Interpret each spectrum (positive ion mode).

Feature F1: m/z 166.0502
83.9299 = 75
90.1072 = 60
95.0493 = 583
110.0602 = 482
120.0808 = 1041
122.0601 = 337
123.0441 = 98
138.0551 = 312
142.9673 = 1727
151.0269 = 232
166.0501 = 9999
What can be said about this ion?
C8H8NO3+; most likely C8H7NO3 as [M+H]+. No structure assigned. It comes off at 484 s.

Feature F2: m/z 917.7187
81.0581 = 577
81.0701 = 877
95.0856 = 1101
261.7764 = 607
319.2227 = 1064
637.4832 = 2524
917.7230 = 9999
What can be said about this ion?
Ion formula probably C57H98NaO7+. It comes off at 400 s.
Annotated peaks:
  81.0701: C6H9+
  95.0856: C7H11+
  319.2227: C18H32NaO3+
  917.7230: C57H98NaO7+ (precursor)

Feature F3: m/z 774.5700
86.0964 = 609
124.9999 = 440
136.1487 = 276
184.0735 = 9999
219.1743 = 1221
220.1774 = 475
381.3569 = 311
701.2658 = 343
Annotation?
C42H81NO9P+; most likely C42H80NO9P as [M+H]+. No structure assigned. Likely class: Glycerophospholipids. It comes off at 340 s.
Annotated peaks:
  86.0964: C5H12N+
  124.9999: C2H6O4P+
  184.0735: C5H15NO4P+
  219.1743: C15H23O+

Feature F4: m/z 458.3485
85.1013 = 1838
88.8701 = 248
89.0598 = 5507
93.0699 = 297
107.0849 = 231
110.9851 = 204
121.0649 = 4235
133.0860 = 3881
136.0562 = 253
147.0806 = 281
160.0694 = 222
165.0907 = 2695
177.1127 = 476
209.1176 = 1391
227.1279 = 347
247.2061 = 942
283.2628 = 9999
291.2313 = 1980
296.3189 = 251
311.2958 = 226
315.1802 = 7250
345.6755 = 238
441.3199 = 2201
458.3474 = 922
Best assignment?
[M+NH4]+ of C25H44O6; a weak lead is CCCCCCCCCc1ccc(OCCOCCOCCOCCOCCO)cc1 or something close to it. Likely class: Benzene and substituted derivatives. It comes off at 324 s.
Ranked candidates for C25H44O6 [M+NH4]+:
  CCCCCCC(C)(C)c1ccc(OCCOCCOCCOCCOCCO)cc1, p=0.28
  CCCCCCCCCc1ccc(OCCOCCOCCOCCOCCO)cc1, p=0.14
  none of these, p=0.58
Annotated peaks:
  85.1013: C6H13+
  121.0649: C8H9O+
  165.0907: C10H13O2+
  209.1176: C12H17O3+
  247.2061: C17H27O+
  283.2628: C18H35O2+
  315.1802: C16H27O6+
  441.3199: C25H45O6+
  458.3474: C25H48NO6+ (precursor)

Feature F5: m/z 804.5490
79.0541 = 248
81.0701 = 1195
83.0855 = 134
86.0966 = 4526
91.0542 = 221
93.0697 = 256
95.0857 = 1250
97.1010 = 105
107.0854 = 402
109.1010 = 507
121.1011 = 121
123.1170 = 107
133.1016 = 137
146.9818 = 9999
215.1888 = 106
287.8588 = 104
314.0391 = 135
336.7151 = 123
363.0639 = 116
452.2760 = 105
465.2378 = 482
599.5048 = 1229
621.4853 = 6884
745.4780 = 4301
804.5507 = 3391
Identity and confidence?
A weak lead: PC 36:4, C44H80NO8P, [M+Na]+. It comes off at 312 s.
Annotated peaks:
  81.0701: C6H9+
  86.0966: C5H12N+
  95.0857: C7H11+
  107.0854: C8H11+
  109.1010: C8H13+
  146.9818: C2H5NaO4P+
  599.5048: C39H67O4+
  745.4780: C41H71NaO8P+
  804.5507: C44H80NNaO8P+ (precursor)

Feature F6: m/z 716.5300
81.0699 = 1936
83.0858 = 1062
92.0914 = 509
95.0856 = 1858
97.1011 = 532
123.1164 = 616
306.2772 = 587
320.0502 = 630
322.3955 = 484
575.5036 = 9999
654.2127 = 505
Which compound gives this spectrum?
Formula candidates: C39H74NO10+ 0.79. Under C39H74NO10+: fragments: 575.5036 C37H67O4+, 123.1164 C9H15+, 97.1011 C7H13+, 95.0856 C7H11+, 83.0858 C6H11+, 81.0699 C6H9+. It comes off at 364 s.

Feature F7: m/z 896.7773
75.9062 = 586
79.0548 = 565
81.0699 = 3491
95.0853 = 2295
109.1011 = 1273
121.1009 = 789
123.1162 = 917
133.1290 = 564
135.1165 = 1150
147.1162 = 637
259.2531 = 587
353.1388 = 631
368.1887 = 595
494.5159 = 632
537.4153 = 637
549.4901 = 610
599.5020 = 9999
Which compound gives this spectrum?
Low-mass fragments fit 147.1162 C11H15+, 135.1165 C10H15+, 123.1162 C9H15+, 121.1009 C9H13+, 109.1011 C8H13+, 95.0853 C7H11+, 81.0699 C6H9+, 79.0548 C6H7+. It comes off at 386 s.

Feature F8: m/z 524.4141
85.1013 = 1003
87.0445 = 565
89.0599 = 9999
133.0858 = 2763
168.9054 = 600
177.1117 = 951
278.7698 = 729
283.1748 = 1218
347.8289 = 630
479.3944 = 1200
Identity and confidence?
C27H58NO8+; most likely C27H54O8 as [M+NH4]+. No structure assigned. It comes off at 348 s.
Annotated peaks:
  85.1013: C6H13+
  87.0445: C4H7O2+
  283.1748: C12H27O7+
  479.3944: C26H55O7+

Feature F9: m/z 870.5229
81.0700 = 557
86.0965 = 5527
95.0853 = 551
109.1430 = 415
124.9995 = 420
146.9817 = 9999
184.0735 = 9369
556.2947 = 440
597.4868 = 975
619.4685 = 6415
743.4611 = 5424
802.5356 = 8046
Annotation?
Low-mass fragments fit 95.0853 C7H11+, 86.0965 C5H12N+, 81.0700 C6H9+. It comes off at 326 s.

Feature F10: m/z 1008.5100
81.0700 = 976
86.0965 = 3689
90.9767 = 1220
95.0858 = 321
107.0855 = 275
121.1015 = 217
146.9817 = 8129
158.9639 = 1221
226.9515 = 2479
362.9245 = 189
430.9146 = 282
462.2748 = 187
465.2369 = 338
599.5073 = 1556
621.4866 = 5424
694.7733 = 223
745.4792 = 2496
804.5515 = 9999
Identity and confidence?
Low-mass fragments fit 86.0965 C5H12N+, 81.0700 C6H9+. Possible markers: 86.0965 (leucine or isoleucine immonium). It comes off at 462 s.

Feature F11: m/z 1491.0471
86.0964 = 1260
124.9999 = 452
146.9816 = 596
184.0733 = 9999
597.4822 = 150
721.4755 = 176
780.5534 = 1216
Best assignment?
A weak lead: PA 39:5, C42H73O8P, [2M+NH4]+. This ion alone may not settle the call. It comes off at 328 s.
Annotated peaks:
  86.0964: C5H12N+
  124.9999: C2H6O4P+
  184.0733: C5H15NO4P+

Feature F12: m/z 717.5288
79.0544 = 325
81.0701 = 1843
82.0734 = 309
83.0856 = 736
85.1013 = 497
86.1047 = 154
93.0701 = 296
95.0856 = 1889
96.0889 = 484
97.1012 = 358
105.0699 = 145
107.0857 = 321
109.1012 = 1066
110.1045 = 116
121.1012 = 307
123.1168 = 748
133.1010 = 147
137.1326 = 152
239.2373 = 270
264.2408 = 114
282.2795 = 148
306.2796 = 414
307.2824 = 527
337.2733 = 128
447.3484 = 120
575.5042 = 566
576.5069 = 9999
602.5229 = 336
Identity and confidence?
Ion formula probably C39H75NO8P+. The selected precursor is its M+1 isotope peak. It comes off at 323 s.

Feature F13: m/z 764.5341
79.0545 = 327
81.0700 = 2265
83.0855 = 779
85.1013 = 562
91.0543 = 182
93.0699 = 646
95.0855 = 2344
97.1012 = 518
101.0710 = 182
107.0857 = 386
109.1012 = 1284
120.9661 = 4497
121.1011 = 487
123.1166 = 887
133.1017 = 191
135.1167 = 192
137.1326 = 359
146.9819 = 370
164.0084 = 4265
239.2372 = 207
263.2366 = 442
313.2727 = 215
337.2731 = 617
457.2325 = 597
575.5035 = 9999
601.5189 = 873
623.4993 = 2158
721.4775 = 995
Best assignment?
Low-mass fragments fit 123.1166 C9H15+, 109.1012 C8H13+, 97.1012 C7H13+, 95.0855 C7H11+, 93.0699 C7H9+, 85.1013 C6H13+, 83.0855 C6H11+, 81.0700 C6H9+. It comes off at 461 s.

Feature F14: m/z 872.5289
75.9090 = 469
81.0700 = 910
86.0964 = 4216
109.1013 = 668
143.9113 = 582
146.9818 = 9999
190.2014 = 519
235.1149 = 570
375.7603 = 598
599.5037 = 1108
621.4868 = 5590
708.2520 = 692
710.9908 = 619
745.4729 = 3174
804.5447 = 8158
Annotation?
Low-mass fragments fit 109.1013 C8H13+, 86.0964 C5H12N+, 81.0700 C6H9+. Possible markers: 86.0964 (leucine or isoleucine immonium). It comes off at 421 s.

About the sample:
Instrument: Q-Exactive
Run type: blank
Dataset: Corn Time Laps II
Tags: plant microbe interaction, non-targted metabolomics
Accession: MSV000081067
